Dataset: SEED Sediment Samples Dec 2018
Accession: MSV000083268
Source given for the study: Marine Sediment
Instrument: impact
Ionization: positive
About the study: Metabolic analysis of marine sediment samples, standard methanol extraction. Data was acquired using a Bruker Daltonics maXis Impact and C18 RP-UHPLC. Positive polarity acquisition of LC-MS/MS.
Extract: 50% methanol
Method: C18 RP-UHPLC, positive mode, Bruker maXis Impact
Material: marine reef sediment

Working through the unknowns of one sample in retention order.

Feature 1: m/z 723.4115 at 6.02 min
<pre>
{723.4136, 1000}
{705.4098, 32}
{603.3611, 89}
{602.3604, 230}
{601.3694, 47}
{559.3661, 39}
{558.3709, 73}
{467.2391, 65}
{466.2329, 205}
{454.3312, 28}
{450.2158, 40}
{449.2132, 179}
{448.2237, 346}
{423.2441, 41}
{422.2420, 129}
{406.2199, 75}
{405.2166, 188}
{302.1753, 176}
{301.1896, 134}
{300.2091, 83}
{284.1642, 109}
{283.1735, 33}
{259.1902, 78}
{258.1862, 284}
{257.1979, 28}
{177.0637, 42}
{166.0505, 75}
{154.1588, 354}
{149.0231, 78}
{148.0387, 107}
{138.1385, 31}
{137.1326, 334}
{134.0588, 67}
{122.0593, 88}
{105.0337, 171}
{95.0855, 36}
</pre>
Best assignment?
Likely formula C43H54N4O6 ([M+H]+, ion C43H55N4O6+). Confidence 0.79.
Peaks:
- 95.0855 C7H11+
- 105.0337 C7H5O+
- 122.0593 C7H8NO+
- 134.0588 C6H6N4+•
- 137.1326 C10H17+
- 148.0387 C8H6NO2+
- 149.0231 C8H5O3+
- 154.1588 C10H20N+
- 166.0505 C8H8NO3+
- 284.1642 C18H22NO2+
- 300.2091 C20H28O2+•
- 301.1896 C18H25N2O2+
- 302.1753 C18H24NO3+
- 405.2166 C25H29N2O3+
- 422.2420 C25H32N3O3+
- 454.3312 C29H44NO3+
- 466.2329 C26H32N3O5+
- 559.3661 C39H47N2O+
- 723.4136 C43H55N4O6+ precursor

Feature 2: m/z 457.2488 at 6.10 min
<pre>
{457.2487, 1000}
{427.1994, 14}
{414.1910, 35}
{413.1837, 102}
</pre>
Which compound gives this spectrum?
Composition C29H33N2O3+; not identified further.

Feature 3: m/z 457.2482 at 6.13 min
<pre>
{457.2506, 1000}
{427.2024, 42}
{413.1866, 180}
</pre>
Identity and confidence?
Composition C29H33N2O3+; not identified further. Confidence 0.97.
Peaks:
- 413.1866 C26H25N2O3+ loss of C3H8
- 427.2024 C27H27N2O3+ loss of C2H6
- 457.2506 C29H33N2O3+ precursor

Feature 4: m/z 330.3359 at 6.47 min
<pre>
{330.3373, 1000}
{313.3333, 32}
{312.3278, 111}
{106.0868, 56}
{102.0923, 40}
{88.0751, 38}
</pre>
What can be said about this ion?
Composition C20H44NO2+; not identified further.

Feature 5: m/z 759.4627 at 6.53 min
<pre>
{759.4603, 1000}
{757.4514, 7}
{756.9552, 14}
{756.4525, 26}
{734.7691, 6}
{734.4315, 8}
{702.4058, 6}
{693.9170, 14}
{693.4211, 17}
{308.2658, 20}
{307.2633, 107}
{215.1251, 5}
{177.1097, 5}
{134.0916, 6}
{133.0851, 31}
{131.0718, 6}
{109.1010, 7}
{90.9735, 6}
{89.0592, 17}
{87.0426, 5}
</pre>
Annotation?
Fragments with one fitting formula: 109.1010 C8H13+, 89.0592 C4H9O2+. Commonly read as 89.0592 (polyethylene glycol unit), though other structures fit. No confident formula. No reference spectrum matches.

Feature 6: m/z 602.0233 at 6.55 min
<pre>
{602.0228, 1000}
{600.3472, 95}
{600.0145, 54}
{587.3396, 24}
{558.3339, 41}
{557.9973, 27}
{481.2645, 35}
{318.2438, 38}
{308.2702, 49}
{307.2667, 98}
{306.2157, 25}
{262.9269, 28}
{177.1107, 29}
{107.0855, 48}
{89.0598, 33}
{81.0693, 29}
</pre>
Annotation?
Fragments with one fitting formula: 107.0855 C8H11+, 89.0598 C4H9O2+, 81.0693 C6H9+. Commonly read as 89.0598 (polyethylene glycol unit), though other structures fit. No confident formula. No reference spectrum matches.

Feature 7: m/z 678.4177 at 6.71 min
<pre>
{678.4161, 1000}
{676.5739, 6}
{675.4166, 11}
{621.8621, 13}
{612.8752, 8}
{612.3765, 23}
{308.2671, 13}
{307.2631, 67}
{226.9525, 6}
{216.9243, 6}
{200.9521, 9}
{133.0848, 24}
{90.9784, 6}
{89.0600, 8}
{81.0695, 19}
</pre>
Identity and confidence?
Fragments with one fitting formula: 89.0600 C4H9O2+, 81.0695 C6H9+. No confident formula. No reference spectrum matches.

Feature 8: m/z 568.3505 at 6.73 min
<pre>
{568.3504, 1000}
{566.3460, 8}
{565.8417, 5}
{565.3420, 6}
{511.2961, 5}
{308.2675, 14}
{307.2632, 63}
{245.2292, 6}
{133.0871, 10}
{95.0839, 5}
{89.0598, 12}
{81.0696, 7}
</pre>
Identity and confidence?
Fragments with one fitting formula: 89.0598 C4H9O2+, 81.0696 C6H9+. Commonly read as 89.0598 (polyethylene glycol unit), though other structures fit. No confident formula. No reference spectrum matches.

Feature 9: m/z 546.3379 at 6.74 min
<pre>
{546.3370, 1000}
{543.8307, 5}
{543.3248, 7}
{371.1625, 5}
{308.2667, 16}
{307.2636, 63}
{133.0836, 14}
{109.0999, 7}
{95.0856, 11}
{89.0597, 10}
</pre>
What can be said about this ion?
Fragments with one fitting formula: 95.0856 C7H11+, 89.0597 C4H9O2+. Commonly read as 89.0597 (polyethylene glycol unit), though other structures fit. No confident formula. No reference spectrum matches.

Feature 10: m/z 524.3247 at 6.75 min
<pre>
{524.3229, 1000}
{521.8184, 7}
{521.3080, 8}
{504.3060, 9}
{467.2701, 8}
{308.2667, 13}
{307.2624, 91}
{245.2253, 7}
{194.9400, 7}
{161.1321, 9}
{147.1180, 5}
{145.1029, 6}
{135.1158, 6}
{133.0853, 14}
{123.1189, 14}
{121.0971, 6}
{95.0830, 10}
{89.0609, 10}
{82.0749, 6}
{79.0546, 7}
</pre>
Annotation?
Fragments with one fitting formula: 161.1321 C12H17+, 121.0971 C4H13N2O2+, 79.0546 C6H7+. No confident formula. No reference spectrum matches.

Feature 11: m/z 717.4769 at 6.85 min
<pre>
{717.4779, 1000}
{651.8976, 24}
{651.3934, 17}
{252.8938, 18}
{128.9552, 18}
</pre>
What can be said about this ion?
Tentative composition C44H66N2O4P+. A better scan would help confirm this.

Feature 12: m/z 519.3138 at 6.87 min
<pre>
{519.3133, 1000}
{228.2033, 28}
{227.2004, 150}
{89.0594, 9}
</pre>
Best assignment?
Fragments with one fitting formula: 89.0594 C4H9O2+. Tentative formulas, best first: C30H47O5S+ 0.54. Top candidate: [M+H]+ of C30H46O5S. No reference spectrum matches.

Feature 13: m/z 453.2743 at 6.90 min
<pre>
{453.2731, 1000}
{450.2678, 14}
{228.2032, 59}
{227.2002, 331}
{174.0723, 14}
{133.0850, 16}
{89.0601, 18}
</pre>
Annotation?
[M+H]+ of C27H36N2O4; best candidate, uncertain: Repaglinide, CCOc1cc(CC(=O)NC(CC(C)C)c2ccccc2N2CCCCC2)ccc1C(=O)O. A better scan would help confirm this. Confidence 0.56.
Peaks:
- 227.2002 C14H27O2+
- 453.2731 C27H37N2O4+ precursor
Possible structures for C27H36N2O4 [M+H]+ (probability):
- Repaglinide, CCOc1cc(CC(=O)NC(CC(C)C)c2ccccc2N2CCCCC2)ccc1C(=O)O, p=56%
- something else, p=44%

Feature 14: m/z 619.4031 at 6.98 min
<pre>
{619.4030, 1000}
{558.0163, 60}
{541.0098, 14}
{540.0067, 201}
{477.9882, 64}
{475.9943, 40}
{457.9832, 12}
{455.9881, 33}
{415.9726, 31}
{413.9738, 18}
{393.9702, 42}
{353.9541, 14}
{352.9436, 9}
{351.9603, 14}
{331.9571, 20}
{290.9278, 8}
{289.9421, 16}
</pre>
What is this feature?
Tentative composition C30H60NaO11+.

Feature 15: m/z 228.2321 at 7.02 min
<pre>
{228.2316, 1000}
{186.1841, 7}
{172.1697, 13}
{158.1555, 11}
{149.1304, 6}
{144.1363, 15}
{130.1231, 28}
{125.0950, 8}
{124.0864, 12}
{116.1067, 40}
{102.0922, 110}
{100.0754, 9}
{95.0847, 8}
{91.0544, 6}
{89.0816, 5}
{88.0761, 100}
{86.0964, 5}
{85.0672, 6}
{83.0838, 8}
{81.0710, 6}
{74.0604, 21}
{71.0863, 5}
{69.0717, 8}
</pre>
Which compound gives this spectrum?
Likely formula C14H29NO ([M+H]+, ion C14H30NO+). Class: Fatty Acyls. Confidence 0.99.
Peaks:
- 71.0863 C5H11+
- 74.0604 C3H8NO+
- 86.0964 C5H12N+
- 88.0761 C4H10NO+
- 95.0847 C7H11+
- 100.0754 C5H10NO+
- 116.1067 C6H14NO+
- 125.0950 C8H13O+
- 130.1231 C7H16NO+ loss of C7H14
- 172.1697 C10H22NO+ loss of C4H8
- 186.1841 C11H24NO+ loss of C3H6
- 228.2316 C14H30NO+ precursor
Possible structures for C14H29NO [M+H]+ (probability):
- Tetradecanamide, CCCCCCCCCCCCCC(N)=O, p=30%
- NN-Dimethyllauramide, CCCCCCCCCCCC(=O)N(C)C, p=9%
- something else, p=61%

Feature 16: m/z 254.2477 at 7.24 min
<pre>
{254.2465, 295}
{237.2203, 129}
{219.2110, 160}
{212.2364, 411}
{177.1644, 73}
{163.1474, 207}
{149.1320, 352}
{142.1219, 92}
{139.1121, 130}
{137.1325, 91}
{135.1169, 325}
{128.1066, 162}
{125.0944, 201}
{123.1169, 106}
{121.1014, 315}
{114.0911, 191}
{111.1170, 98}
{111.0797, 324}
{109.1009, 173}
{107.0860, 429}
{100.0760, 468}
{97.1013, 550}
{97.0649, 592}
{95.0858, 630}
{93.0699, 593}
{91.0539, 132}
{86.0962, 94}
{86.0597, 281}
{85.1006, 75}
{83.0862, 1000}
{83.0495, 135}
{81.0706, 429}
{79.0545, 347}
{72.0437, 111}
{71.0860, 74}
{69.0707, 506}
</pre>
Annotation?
Likely formula C16H31NO ([M+H]+, ion C16H32NO+). Class: Fatty Acyls. Confidence 0.73.
Peaks:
- 69.0707 C5H9+
- 71.0860 C5H11+
- 72.0437 C3H6NO+
- 79.0545 C6H7+
- 81.0706 C6H9+
- 83.0495 C5H7O+
- 83.0862 C6H11+
- 85.1006 C6H13+
- 86.0597 C4H8NO+
- 86.0962 C5H12N+
- 91.0539 C7H7+
- 93.0699 C7H9+
- 95.0858 C7H11+
- 97.0649 C6H9O+
- 97.1013 C7H13+
- 100.0760 C5H10NO+
- 107.0860 C8H11+
- 109.1009 C8H13+
- 111.0797 C7H11O+
- 111.1170 C8H15+
- 114.0911 C6H12NO+
- 121.1014 C9H13+
- 123.1169 C9H15+
- 128.1066 C7H14NO+
- 135.1169 C10H15+
- 137.1325 C10H17+
- 139.1121 C9H15O+
- 142.1219 C8H16NO+
- 177.1644 C13H21+ loss of C3H11NO
- 212.2364 C14H30N+ loss of C2H2O
- 219.2110 C16H27+ loss of H2O + NH3
- 237.2203 C16H29O+ loss of NH3
- 254.2465 C16H32NO+ precursor
